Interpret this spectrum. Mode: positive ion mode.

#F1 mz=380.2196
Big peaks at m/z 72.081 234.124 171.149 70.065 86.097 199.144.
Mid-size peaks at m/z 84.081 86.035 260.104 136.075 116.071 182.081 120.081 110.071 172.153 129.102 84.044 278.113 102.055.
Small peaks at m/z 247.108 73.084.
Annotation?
Tentatively Val-Val-Tyr, CC(C)C(N)C(=O)NC(C(=O)NC(Cc1ccc(O)cc1)C(=O)O)C(C)C or a related isomer (C19H29N3O5, [M+H]+). Likely class: Polypeptides. This scan alone may not settle the call. Observed at 98 s.
Peaks: 70.065 C4H8N+; 72.081 C4H10N+; 84.044 C4H6NO+; 84.081 C5H10N+; 86.097 C5H12N+; 102.055 C4H8NO2+; 110.071 C5H8N3+; 116.071 C5H10NO2+; 120.081 C8H10N+; 129.102 C6H13N2O+; 136.075 C8H10NO+; 171.149 C9H19N2O+; 182.081 C9H12NO3+; 199.144 C10H19N2O2+; 234.124 C12H16N3O2+; 278.113 C13H16N3O4+
Chance of each structure for C19H29N3O5 [M+H]+: Val-Val-Tyr, CC(C)C(N)C(=O)NC(C(=O)NC(Cc1ccc(O)cc1)C(=O)O)C(C)C, p=0.57; none of these, p=0.43

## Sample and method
Species: Mus musculus
Acquired on: Q Exactive
Preparation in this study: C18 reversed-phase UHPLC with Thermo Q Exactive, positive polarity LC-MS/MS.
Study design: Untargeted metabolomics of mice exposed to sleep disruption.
Treatment: sleep disruption (group not specified)
Method: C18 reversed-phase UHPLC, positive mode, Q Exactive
Strain: C57BL/6N
Data set: ONR MouseStudy
Keywords: Sleep disruption
